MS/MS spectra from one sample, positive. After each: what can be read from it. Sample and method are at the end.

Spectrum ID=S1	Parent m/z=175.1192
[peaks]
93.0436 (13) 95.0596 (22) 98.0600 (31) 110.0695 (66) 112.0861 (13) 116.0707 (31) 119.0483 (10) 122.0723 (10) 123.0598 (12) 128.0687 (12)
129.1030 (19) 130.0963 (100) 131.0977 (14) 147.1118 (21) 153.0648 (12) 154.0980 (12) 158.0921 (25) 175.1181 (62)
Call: Losses from the precursor: NH3 to 158.0921. Peaks explained: 130.0963 C5H12N3O+, 116.0707 C5H10NO2+. [M+H]+ of C6H14N4O2; best candidate, uncertain: Arginine, NC(N)=NCCCC(N)C(=O)O. RT = 14 s.
Chance of each structure for C6H14N4O2 [M+H]+: Arginine, NC(N)=NCCCC(N)C(=O)O, p=58%; 1-N',6-N'-dihydroxyhexanediimidamide, NC(CCCCC(N)=NO)=NO, p=5%; other, p=37%

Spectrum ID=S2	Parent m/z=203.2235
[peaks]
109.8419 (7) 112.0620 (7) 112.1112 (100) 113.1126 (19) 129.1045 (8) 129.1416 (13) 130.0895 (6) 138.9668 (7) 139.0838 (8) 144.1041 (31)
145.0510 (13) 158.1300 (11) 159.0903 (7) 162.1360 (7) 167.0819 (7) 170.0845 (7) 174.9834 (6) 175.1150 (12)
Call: Tentative composition C10H27N4+. Much of the strong signal is not assigned to this ion. RT = 16 s

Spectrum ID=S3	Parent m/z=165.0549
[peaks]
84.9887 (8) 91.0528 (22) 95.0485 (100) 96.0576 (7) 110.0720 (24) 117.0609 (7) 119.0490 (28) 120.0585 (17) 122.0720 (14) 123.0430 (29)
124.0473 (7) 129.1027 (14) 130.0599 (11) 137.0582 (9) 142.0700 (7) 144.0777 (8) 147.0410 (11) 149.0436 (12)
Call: Losses from the precursor: CH2O2 to 119.0490. Ranked ion formulas (unconfirmed): C9H9O3+ (score 0.87, explains 31%). Under C9H9O3+: main product ions: 123.0430 C7H7O2+, 119.0490 C8H7O+, 95.0485 C6H7O+. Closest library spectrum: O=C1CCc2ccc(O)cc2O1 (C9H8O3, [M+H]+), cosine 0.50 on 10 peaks; too weak to name it. RT = 22 s

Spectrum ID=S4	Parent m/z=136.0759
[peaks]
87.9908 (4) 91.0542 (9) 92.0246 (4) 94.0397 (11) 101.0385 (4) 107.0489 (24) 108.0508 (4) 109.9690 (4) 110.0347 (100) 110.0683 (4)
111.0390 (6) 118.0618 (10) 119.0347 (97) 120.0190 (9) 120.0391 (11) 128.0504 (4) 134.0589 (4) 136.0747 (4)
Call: Tentative composition C8H10NO+. Possibly formed in the source. Much of the strong signal is not assigned to this ion. RT = 22 s

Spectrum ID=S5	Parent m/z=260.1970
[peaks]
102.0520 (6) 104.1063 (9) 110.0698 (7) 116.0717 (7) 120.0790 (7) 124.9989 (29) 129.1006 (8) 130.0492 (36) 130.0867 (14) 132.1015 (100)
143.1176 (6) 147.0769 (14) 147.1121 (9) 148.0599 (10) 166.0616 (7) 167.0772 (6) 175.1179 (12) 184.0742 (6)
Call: Low-mass fragments fit 147.1121 C6H15N2O2+, 130.0867 C6H12NO2+, 130.0492 C5H8NO3+, 104.1063 C5H14NO+. No confident formula. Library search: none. RT = 24 s

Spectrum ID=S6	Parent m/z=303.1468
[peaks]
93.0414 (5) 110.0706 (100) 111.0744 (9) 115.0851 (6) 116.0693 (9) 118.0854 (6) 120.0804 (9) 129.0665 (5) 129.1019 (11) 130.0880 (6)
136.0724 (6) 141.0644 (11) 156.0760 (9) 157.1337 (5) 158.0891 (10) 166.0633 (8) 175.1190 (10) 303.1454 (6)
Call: Low-mass fragments fit 157.1337 C8H17N2O+, 156.0760 C6H10N3O2+, 118.0854 C5H12NO2+, 110.0706 C5H8N3+. No confident formula. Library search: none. RT = 25 s

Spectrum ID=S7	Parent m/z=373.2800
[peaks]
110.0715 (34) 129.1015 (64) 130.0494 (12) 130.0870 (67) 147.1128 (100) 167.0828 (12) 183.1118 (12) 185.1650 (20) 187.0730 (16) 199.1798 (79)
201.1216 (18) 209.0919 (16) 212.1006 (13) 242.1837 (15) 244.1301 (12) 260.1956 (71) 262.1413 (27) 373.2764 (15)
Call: Peaks explained: 260.1956 C12H26N3O3+, 199.1798 C11H23N2O+, 147.1128 C6H15N2O2+. Likely isoleucylisoleucyllysine, CCC(C)C(N)C(=O)NC(C(=O)NC(CCCCN)C(=O)O)C(C)CC or a close isomer (C18H36N4O4, [M+H]+). Class: Polypeptides. RT = 25 s

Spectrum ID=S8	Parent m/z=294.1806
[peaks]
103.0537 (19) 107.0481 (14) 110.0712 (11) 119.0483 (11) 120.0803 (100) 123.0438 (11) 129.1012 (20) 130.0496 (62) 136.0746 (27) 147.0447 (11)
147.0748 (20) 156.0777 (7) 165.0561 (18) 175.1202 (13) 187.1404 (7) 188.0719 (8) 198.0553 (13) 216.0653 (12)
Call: Assigned ions: 136.0746 C8H10NO+, 130.0496 C5H8NO3+, 103.0537 C8H7+. Tentative composition C15H24N3O3+. Class: Carboxylic acids and derivatives. RT = 25 s.
Chance of each structure for C15H23N3O3 [M+H]+: Lysylphenylalanine, NCCCCC(N)C(=O)NC(Cc1ccccc1)C(=O)O, p=15%; phenylalanyllysine, NCCCCC(NC(=O)C(N)Cc1ccccc1)C(=O)O, p=7%; other, p=78%

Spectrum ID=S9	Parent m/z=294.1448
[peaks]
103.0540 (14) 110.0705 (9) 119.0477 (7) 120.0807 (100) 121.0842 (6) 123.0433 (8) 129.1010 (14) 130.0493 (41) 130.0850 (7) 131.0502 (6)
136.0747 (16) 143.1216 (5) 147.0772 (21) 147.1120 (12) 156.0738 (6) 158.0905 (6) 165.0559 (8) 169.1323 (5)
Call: Likely Phe-Gln, NC(=O)CCC(NC(=O)C(N)Cc1ccccc1)C(=O)O or a close isomer (C14H19N3O4, [M+H]+). RT = 26 s.
Chance of each structure for C14H19N3O4 [M+H]+: Phe-Gln, NC(=O)CCC(NC(=O)C(N)Cc1ccccc1)C(=O)O, p=80%; other, p=20%

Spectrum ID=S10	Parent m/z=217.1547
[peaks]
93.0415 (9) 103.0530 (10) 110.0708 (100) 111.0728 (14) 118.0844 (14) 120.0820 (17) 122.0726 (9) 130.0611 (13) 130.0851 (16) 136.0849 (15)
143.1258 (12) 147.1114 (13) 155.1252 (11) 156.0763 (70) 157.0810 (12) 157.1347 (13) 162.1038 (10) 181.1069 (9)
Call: Losses from the precursor: C2H4O2 to 157.1347. No confident formula. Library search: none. RT = 28 s

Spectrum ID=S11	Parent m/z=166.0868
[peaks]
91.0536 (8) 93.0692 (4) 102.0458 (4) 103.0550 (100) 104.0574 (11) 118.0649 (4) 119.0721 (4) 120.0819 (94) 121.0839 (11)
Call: Peaks explained: 103.0550 C8H7+, 93.0692 C7H9+, 91.0536 C7H7+. Composition C9H12NO2+; not identified further. RT = 29 s

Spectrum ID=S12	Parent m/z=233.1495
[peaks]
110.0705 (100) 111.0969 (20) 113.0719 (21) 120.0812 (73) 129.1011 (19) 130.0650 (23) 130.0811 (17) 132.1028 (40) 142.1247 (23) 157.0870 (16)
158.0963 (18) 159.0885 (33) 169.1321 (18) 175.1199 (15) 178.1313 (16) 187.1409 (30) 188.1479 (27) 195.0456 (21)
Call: Tentative composition C10H21N2O4+. RT = 33 s

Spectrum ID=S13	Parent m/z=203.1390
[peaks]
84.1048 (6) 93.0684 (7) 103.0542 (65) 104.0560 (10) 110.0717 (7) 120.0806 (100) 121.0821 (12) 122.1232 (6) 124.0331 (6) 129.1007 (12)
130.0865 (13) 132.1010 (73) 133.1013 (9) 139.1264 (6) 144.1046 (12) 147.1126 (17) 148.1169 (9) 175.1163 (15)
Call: Main product ions: 132.1010 C6H14NO2+, 103.0542 C8H7+. C9H19N2O3+; most likely C9H18N2O3 as [M+H]+. No structure assigned. RT = 36 s.
Chance of each structure for C9H18N2O3 [M+H]+: Ala-Ile, CCC(C)C(NC(=O)C(C)N)C(=O)O, p=15%; Ala-Leu, CC(C)CC(NC(=O)C(C)N)C(=O)O, p=3%; other, p=82%

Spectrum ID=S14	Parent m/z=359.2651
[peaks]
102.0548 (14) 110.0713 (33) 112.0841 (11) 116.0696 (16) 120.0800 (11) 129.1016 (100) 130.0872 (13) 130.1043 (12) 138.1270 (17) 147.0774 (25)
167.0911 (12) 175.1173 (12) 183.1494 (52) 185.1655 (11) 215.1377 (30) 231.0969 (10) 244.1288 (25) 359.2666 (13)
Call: Low-mass fragments fit 138.1270 C9H16N+, 116.0696 C5H10NO2+, 102.0548 C4H8NO2+. Ranked ion formulas (unconfirmed): C17H35N4O4+ (score 0.18, explains 71%). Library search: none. RT = 38 s

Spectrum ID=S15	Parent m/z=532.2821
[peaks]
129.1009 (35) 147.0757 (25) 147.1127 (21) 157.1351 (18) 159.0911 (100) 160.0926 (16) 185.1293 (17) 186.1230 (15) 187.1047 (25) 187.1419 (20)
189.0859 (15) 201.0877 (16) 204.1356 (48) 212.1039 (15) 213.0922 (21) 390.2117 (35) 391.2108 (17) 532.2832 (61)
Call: Low-mass fragments fit 159.0911 C10H11N2+, 147.0757 C5H11N2O3+. No confident formula. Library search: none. RT = 43 s

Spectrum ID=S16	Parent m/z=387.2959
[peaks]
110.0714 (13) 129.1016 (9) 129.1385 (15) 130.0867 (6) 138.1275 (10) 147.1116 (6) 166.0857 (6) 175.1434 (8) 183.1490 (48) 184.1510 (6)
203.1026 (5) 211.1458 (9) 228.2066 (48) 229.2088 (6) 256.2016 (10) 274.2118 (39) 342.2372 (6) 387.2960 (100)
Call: Losses from the precursor: C2H7N to 342.2372. Low-mass fragments fit 147.1116 C6H15N2O2+, 138.1275 C9H16N+, 130.0867 C6H12NO2+, 129.1385 C7H17N2+. Ranked ion formulas (unconfirmed): C19H39N4O4+ (score 0.10, explains 81%). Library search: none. RT = 44 s

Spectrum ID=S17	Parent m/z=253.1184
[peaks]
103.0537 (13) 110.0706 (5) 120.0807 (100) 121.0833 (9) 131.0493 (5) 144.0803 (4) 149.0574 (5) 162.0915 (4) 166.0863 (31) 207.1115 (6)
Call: Main product ions: 207.1115 C11H15N2O2+, 166.0863 C9H12NO2+, 103.0537 C8H7+. Tentatively Ser-phe, NC(CO)C(=O)NC(Cc1ccccc1)C(=O)O or a related isomer (C12H16N2O4, [M+H]+). RT = 44 s.
Chance of each structure for C12H16N2O4 [M+H]+: Ser-phe, NC(CO)C(=O)NC(Cc1ccccc1)C(=O)O, p=67%; other, p=33%

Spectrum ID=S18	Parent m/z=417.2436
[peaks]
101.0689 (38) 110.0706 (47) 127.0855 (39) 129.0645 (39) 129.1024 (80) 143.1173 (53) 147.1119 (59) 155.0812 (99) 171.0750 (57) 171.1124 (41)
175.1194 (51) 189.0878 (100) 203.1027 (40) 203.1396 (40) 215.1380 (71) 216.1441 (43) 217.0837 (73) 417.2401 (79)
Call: Low-mass fragments fit 147.1119 C6H15N2O2+, 110.0706 C5H8N3+. No confident formula. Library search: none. RT = 47 s

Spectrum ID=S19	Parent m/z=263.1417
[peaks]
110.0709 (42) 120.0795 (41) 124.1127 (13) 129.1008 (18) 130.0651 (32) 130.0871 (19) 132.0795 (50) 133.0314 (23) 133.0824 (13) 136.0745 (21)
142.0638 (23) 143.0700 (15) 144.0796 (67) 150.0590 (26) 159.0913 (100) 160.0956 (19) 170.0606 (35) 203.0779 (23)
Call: Tentative composition C11H23N2O3S+. The call may need more than this one scan. RT = 59 s

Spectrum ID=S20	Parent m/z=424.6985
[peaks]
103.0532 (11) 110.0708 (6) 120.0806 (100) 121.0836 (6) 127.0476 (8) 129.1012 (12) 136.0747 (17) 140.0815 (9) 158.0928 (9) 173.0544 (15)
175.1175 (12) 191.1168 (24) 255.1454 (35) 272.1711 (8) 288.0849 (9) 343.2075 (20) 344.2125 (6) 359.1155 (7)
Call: Low-mass fragments fit 173.0544 C6H9N2O4+, 110.0708 C5H8N3+, 103.0532 C8H7+. No confident formula. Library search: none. RT = 61 s

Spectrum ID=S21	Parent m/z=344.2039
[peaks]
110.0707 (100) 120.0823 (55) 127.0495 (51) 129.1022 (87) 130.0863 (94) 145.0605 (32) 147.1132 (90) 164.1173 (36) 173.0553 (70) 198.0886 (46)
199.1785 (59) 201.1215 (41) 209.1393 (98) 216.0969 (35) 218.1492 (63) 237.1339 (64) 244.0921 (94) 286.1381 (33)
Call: Low-mass fragments fit 164.1173 C9H14N3+, 130.0863 C6H12NO2+, 127.0495 C5H7N2O2+, 110.0707 C5H8N3+. No confident formula. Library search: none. RT = 61 s

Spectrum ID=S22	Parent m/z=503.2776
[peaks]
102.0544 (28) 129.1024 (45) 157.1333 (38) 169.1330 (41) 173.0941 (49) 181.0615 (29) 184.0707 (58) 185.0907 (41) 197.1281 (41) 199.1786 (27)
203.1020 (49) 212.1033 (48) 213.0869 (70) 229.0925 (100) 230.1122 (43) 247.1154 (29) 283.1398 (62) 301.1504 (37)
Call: Low-mass fragments fit 102.0544 C4H8NO2+. No confident formula. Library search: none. RT = 63 s

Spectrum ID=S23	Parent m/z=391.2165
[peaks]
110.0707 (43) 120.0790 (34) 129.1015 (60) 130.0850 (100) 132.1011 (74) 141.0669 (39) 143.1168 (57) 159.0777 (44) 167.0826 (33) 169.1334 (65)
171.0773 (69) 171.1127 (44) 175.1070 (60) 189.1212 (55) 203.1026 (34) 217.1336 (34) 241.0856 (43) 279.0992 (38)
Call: Low-mass fragments fit 110.0707 C5H8N3+. No confident formula. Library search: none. RT = 64 s

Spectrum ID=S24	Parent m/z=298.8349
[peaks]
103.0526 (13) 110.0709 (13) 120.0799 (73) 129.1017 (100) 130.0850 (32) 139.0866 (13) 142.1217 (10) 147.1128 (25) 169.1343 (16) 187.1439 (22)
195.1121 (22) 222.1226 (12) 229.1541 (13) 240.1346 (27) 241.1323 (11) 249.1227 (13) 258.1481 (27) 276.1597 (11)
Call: No confident formula. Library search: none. RT = 64 s

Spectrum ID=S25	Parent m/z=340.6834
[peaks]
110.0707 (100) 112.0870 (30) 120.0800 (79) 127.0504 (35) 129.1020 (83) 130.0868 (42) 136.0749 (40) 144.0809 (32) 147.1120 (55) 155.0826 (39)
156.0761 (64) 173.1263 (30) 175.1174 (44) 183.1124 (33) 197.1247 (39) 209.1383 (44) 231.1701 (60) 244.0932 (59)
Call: Low-mass fragments fit 130.0868 C6H12NO2+, 110.0707 C5H8N3+. No confident formula. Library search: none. RT = 65 s

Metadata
Species: Mus musculus
Acquired on: maXis
Preparation in this study: Aqueous and organic extraction fractions; LC-MS on a Bruker maXis QTOF.
Study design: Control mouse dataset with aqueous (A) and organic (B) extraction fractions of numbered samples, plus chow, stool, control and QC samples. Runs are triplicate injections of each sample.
Extract: aqueous
Data set: Mouse dataset
Tags: Mouse
Accession: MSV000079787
